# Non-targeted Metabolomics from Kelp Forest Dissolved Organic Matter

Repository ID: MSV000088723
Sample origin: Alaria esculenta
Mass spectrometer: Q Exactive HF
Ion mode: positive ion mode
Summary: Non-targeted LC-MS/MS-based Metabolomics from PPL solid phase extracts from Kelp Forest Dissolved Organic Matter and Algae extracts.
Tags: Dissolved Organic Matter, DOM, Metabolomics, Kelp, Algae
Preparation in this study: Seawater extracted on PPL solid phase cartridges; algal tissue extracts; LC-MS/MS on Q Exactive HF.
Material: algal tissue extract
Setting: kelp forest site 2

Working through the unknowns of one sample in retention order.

Scan(Id="S1", ParentMz=675.4255, ChargeState="1+", RtSeconds=657, masses=np.array([216.8255,216.8002,215.1430,207.1173,197.1322,195.1171,179.1072,173.1329,173.0966,171.1173,169.1012,161.0964,159.1171,159.0805,157.1018,149.0963,145.1013,143.0860,137.0966,135.0811,133.1013,131.0859,121.1013,119.0856,109.1016,107.0861,105.0704,97.0654,95.0861,95.0497,93.0705,91.0551,81.0704,79.0548,74.0971,67.0549]), heights=np.array([14,5,6,7,6,8,6,5,5,6,7,6,9,10,10,32,10,7,7,9,9,7,13,14,100,9,10,5,5,6,10,6,8,5,8,17]), assignment=["","","C15H19O+","C16H15+","C15H17+","C15H15+","C11H15O2+","C13H17+","C12H13O+","C13H15+","C13H13+","C11H13O+","C12H15+","C11H11O+","C12H13+","C10H13O+","C11H13+","C11H11+","C9H13O+","C9H11O+","C10H13+","C10H11+","C9H13+","C9H11+","C8H13+","C8H11+","C8H9+","C6H9O+","C7H11+","C6H7O+","C7H9+","C7H7+","C6H9+","C6H7+","","C5H7+"])
Annotation: Tentatively CC(=O)OC1CC(C)(C)C(=C=CC(=CC=CC(C)=CC=CC=C(C)C=CC=C(C)C(=O)CC23OC2(C)CC(O)CC3(C)C)CO)C(C)(O)C1 or a related isomer (C42H58O7, [M+H]+). Class: Prenol lipids. (p = 0.52).
Candidates for C42H58O7 [M+H]+, with the chance of each: CC(=O)OC1CC(C)(C)C(=C=CC(=CC=CC(C)=CC=CC=C(C)C=CC=C(C)C(=O)CC23OC2(C)CC(O)CC3(C)C)CO)C(C)(O)C1, p=26%; CC(=O)OC1CC(C)(C)C(=C2OC2C(C)=CC=CC(C)=CC=CC=C(C)C=CC=C(C)C(=O)CC23OC2(C)CC(O)CC3(C)C)C(C)(O)C1, p=4%; something else, p=70%

Scan(Id="S2", ParentMz=732.5196, ChargeState="1+", RtSeconds=658, masses=np.array([411.2679,277.1940,251.1794,223.1493,209.1327,207.1159,197.1327,195.1168,185.1327,184.0735,183.1166,173.1332,171.1167,169.1015,161.0962,159.1169,159.0814,157.1013,149.0963,147.0804,145.1013,143.0860,137.0960,135.0804,133.1011,131.0858,121.1016,119.0858,109.1016,107.0861,105.0701,95.0863,93.0703,81.0703,74.0971,67.0549]), heights=np.array([4,4,7,4,6,4,5,7,7,9,5,5,6,5,6,5,5,9,6,10,8,5,4,9,7,4,9,11,100,8,6,6,7,7,5,13]), assignment=["","","C19H23+","C17H19+","C16H17+","","C15H17+","C15H15+","C14H17+","","C14H15+","C13H17+","C13H15+","C13H13+","C11H13O+","C12H15+","C11H11O+","C12H13+","C10H13O+","C10H11O+","C11H13+","C11H11+","","C9H11O+","C10H13+","C10H11+","C9H13+","C9H11+","C8H13+","C8H11+","C8H9+","C7H11+","C7H9+","C6H9+","","C5H7+"])
Annotation: Ion formula probably C46H70NO6+. (p = 0.78)

Scan(Id="S3", ParentMz=681.4125, ChargeState="1+", RtSeconds=659, masses=np.array([681.4120,663.4014,621.3924,603.3819,589.3512,527.3134,509.3076,467.2892,449.2806,303.3372,137.0578,121.1009,119.0856,109.1010,74.0973]), heights=np.array([100,7,10,21,4,23,3,6,4,4,2,2,2,7,2]), assignment=["C42H58NaO6+ precursor","","C40H54NaO4+ loss of C2H4O2","C40H52NaO3+ loss of C2H6O3","C35H50NaO6+ loss of C7H8","C33H44NaO4+","C35H41O3+","","","","C6H10NaO2+","C9H13+","C9H11+","C8H13+",""])
Annotation: [M+Na]+ of C42H58O6, probably Fucoxanthin, CC(=O)OC1CC(C)(C)C(=C=CC(C)=CC=CC(C)=CC=CC=C(C)C=CC=C(C)C(=O)CC23OC2(C)CC(O)CC3(C)C)C(C)(O)C1. Class: Prenol lipids. (p = 0.85).
Candidates for C42H58O6 [M+Na]+, with the chance of each: Fucoxanthin, CC(=O)OC1CC(C)(C)C(=C=CC(C)=CC=CC(C)=CC=CC=C(C)C=CC=C(C)C(=O)CC23OC2(C)CC(O)CC3(C)C)C(C)(O)C1, p=85%; something else, p=15%

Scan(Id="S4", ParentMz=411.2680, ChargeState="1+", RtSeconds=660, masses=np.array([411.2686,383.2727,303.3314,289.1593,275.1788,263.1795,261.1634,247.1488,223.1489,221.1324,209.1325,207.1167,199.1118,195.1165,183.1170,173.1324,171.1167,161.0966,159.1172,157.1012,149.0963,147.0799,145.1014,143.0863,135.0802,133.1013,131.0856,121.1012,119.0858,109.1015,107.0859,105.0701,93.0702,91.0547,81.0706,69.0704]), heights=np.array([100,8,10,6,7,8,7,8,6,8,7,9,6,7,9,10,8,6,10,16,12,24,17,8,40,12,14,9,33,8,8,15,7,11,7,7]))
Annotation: Small ions: 159.1172 C12H15+, 157.1012 C12H13+, 149.0963 C10H13O+, 145.1014 C11H13+, 143.0863 C11H11+, 133.1013 C10H13+, 131.0856 C10H11+, 121.1012 C9H13+, 119.0858 C9H11+, 109.1015 C8H13+, 107.0859 C8H11+, 105.0701 C8H9+, 93.0702 C7H9+, 91.0547 C7H7+, 81.0706 C6H9+, 69.0704 C5H9+. Possible markers: 91.0547 (benzyl or tropylium). No confident formula. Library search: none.

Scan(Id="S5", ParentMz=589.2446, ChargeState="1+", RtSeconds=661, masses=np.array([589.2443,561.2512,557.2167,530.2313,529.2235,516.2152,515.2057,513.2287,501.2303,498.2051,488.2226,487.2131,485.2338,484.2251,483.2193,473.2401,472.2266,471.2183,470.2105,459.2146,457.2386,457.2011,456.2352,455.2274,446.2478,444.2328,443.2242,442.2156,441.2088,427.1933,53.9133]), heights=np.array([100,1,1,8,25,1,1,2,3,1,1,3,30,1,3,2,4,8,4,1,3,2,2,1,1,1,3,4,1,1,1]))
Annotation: Ion formula probably C35H33N4O5+.

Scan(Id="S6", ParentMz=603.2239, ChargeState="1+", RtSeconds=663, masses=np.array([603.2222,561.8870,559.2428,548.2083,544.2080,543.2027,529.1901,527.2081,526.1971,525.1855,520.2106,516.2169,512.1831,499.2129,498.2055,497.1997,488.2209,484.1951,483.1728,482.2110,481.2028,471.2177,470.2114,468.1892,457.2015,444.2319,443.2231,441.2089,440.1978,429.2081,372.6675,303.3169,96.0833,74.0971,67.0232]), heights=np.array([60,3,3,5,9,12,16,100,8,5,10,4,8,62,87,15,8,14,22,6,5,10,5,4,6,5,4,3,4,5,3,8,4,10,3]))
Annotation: Ion formula probably C35H31N4O6+.

Scan(Id="S7", ParentMz=659.4306, ChargeState="1+", RtSeconds=664, masses=np.array([286.1931,271.1703,221.1537,215.1431,207.1379,203.1431,189.1273,185.1331,183.1167,171.1167,165.0911,163.1111,161.0964,159.1169,157.1014,151.0755,149.0962,147.1168,147.0804,145.1011,143.0862,137.0964,135.0805,133.1013,131.0858,123.0806,121.1014,119.0858,109.1015,109.0652,107.0858,105.0703,93.0703,81.0705,74.0970,67.0548]), heights=np.array([34,9,100,9,13,59,11,9,9,17,62,9,10,21,16,18,43,9,30,21,11,10,13,14,12,15,24,24,30,9,20,17,16,14,9,8]), assignment=["C19H26O2+•","C18H23O2+","C14H21O2+","C15H19O+","C13H19O2+","C14H19O+","C13H17O+","C14H17+","C14H15+","C13H15+","C10H13O2+","","C11H13O+","C12H15+","C12H13+","C9H11O2+","C10H13O+","C11H15+","C10H11O+","C11H13+","C11H11+","C9H13O+","C9H11O+","C10H13+","C10H11+","C8H11O+","C9H13+","C9H11+","C8H13+","C7H9O+","C8H11+","C8H9+","C7H9+","C6H9+","","C5H7+"])
Annotation: Likely Fucoxanthin, CC(=O)OC1CC(C)(C)C(=C=CC(C)=CC=CC(C)=CC=CC=C(C)C=CC=C(C)C(=O)CC23OC2(C)CC(O)CC3(C)C)C(C)(O)C1 or a close isomer (C42H58O6, [M+H]+). Class: Prenol lipids. (p = 0.76).
Candidates for C42H58O6 [M+H]+, with the chance of each: Fucoxanthin, CC(=O)OC1CC(C)(C)C(=C=CC(C)=CC=CC(C)=CC=CC=C(C)C=CC=C(C)C(=O)CC23OC2(C)CC(O)CC3(C)C)C(C)(O)C1, p=19%; something else, p=81%

Scan(Id="S8", ParentMz=599.4097, ChargeState="1+", RtSeconds=665, masses=np.array([599.4038,287.2005,247.1696,221.1537,211.1468,203.1432,189.1276,185.1317,183.1165,171.1172,169.1009,165.0911,163.1116,159.1167,157.1010,151.0751,149.0974,147.0809,145.1016,143.0855,137.0962,135.1169,135.0802,133.1012,131.0848,123.0809,121.1012,119.0858,109.1014,107.0857,105.0699,95.0859,93.0706,81.0702,74.0970,57.0705]), heights=np.array([16,9,15,100,9,47,11,11,14,13,14,93,13,17,25,15,9,27,28,11,19,10,11,22,12,13,16,30,14,18,21,15,27,13,11,9]), assignment=["","C19H27O2+","C16H23O2+","C14H21O2+","","C14H19O+","C13H17O+","","C14H15+","C13H15+","C13H13+","C10H13O2+","C11H15O+","C12H15+","C12H13+","C9H11O2+","C10H13O+","C10H11O+","C11H13+","C11H11+","C9H13O+","C10H15+","C9H11O+","C10H13+","","C8H11O+","C9H13+","C9H11+","C8H13+","C8H11+","C8H9+","C7H11+","C7H9+","C6H9+","","C4H9+"])
Annotation: Ion formula probably C40H55O4+. (p = 0.81)

Scan(Id="S9", ParentMz=659.4307, ChargeState="1+", RtSeconds=670, masses=np.array([286.1928,271.1699,225.1641,221.1538,215.1430,207.1367,203.1433,189.1276,185.1326,183.1172,171.1171,165.0911,163.1120,161.0963,159.1165,157.1015,151.0756,149.0963,147.0806,145.1012,143.0858,137.0958,135.0805,133.1015,131.0855,123.0807,121.1016,119.0857,109.1016,109.0654,107.0857,105.0704,95.0861,93.0705,91.0548,81.0705]), heights=np.array([33,9,8,100,10,12,64,11,10,8,14,69,12,8,14,16,16,51,28,20,12,13,11,17,12,12,20,23,17,8,21,17,9,16,8,10]), assignment=["C19H26O2+•","C18H23O2+","C17H21+","C14H21O2+","C15H19O+","","C14H19O+","C13H17O+","C14H17+","C14H15+","C13H15+","C10H13O2+","C11H15O+","C11H13O+","C12H15+","C12H13+","C9H11O2+","C10H13O+","C10H11O+","C11H13+","C11H11+","C9H13O+","C9H11O+","C10H13+","C10H11+","C8H11O+","C9H13+","C9H11+","C8H13+","C7H9O+","C8H11+","C8H9+","C7H11+","C7H9+","C7H7+","C6H9+"])
Annotation: Likely Fucoxanthin, CC(=O)OC1CC(C)(C)C(=C=CC(C)=CC=CC(C)=CC=CC=C(C)C=CC=C(C)C(=O)CC23OC2(C)CC(O)CC3(C)C)C(C)(O)C1 or a close isomer (C42H58O6, [M+H]+). Class: Prenol lipids. (p = 0.76).
Candidates for C42H58O6 [M+H]+, with the chance of each: Fucoxanthin, CC(=O)OC1CC(C)(C)C(=C=CC(C)=CC=CC(C)=CC=CC=C(C)C=CC=C(C)C(=O)CC23OC2(C)CC(O)CC3(C)C)C(C)(O)C1, p=19%; something else, p=81%

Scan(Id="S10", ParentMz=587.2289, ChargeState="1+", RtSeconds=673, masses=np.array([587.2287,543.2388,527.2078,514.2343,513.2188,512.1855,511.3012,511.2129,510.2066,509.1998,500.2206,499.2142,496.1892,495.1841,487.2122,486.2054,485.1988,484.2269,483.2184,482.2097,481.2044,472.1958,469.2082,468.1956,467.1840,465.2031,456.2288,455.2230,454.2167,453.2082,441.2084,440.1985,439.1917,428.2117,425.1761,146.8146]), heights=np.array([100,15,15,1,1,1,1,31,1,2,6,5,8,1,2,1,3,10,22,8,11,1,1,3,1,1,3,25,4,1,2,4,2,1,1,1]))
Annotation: Ion C35H31N4O5+, likely [M+H]+ of C35H30N4O5; structure open.

Scan(Id="S11", ParentMz=599.4095, ChargeState="1+", RtSeconds=676, masses=np.array([599.4094,427.2846,287.2012,247.1700,221.1537,211.1479,207.1380,203.1432,191.1071,185.1327,183.1170,181.1222,171.1169,169.1013,165.0911,163.1119,161.1325,161.0962,159.1169,157.1013,151.0754,147.0805,145.1013,143.0857,137.0962,135.0806,133.1013,123.0807,121.1014,119.0858,107.0858,105.0703,95.0860,93.0704,81.0705,57.0706]), heights=np.array([11,7,12,18,100,7,8,34,7,10,14,7,13,7,91,12,8,7,12,19,13,29,16,9,15,10,14,10,16,19,12,13,11,16,9,9]), assignment=["C40H55O4+ precursor","C27H39O4+","C19H27O2+","C16H23O2+","C14H21O2+","C16H19+","C13H19O2+","C14H19O+","C12H15O2+","C14H17+","C14H15+","C11H17O2+","C13H15+","C13H13+","C10H13O2+","C11H15O+","C12H17+","C11H13O+","C12H15+","C12H13+","C9H11O2+","C10H11O+","C11H13+","C11H11+","C9H13O+","C9H11O+","C10H13+","C8H11O+","C9H13+","C9H11+","C8H11+","C8H9+","C7H11+","C7H9+","C6H9+","C4H9+"])
Annotation: Ion formula probably C40H55O4+. (p = 0.81)

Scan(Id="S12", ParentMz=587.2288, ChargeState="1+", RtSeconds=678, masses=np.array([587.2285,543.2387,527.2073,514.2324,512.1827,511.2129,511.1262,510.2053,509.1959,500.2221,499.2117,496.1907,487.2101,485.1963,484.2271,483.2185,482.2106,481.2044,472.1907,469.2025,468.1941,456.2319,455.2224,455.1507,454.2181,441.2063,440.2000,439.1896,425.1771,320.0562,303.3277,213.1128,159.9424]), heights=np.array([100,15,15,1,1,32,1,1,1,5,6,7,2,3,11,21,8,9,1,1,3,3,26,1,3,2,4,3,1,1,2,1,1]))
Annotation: Ion C35H31N4O5+, likely [M+H]+ of C35H30N4O5; structure open.

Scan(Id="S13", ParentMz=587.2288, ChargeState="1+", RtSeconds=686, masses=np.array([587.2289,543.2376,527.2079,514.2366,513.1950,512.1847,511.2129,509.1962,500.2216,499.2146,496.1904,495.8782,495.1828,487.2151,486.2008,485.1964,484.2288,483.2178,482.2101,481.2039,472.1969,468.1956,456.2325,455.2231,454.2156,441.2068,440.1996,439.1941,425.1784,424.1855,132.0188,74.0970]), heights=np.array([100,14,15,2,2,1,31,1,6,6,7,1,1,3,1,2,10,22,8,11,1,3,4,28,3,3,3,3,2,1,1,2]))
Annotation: Ion C35H31N4O5+, likely [M+H]+ of C35H30N4O5; structure open.

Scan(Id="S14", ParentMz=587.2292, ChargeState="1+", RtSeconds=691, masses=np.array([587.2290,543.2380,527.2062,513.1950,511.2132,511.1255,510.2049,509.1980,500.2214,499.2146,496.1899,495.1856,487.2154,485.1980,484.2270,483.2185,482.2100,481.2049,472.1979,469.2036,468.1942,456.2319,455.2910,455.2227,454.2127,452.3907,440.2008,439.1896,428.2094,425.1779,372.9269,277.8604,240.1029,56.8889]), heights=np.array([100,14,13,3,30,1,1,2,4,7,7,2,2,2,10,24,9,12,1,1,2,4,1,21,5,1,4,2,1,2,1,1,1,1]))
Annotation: Ion C35H31N4O5+, likely [M+H]+ of C35H30N4O5; structure open.

Scan(Id="S15", ParentMz=419.3156, ChargeState="1+", RtSeconds=696, masses=np.array([233.0338,207.9020,149.0233,121.1244,85.1018,71.0862,70.9124,57.0706]), heights=np.array([5,5,82,5,42,100,5,50]), assignment=["","","C8H5O3+","","C6H13+","C5H11+","","C4H9+"])
Annotation: Ion C26H43O4+, likely [M+H]+ of C26H42O4; structure open. Class: Benzene and substituted derivatives. (p = 0.97).
Candidates for C26H42O4 [M+H]+, with the chance of each: Diisononyl phthalate, CC(C)CCCCCCOC(=O)c1ccccc1C(=O)OCCCCCCC(C)C, p=30%; Bis(3,5,5-trimethylhexyl) phthalate, CC(CCOC(=O)c1ccccc1C(=O)OCCC(C)CC(C)(C)C)CC(C)(C)C, p=5%; bis(2,4-dimethylheptyl) benzene-1,2-dicarboxylate, CCCC(C)CC(C)COC(=O)c1ccccc1C(=O)OCC(C)CC(C)CCC, p=3%; something else, p=62%

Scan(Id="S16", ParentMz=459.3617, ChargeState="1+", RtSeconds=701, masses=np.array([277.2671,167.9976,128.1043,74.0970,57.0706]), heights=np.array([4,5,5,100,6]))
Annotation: Small ions: 74.0970 C4H12N+. Formula candidates: C25H51N2O3S+, score 0.11. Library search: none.
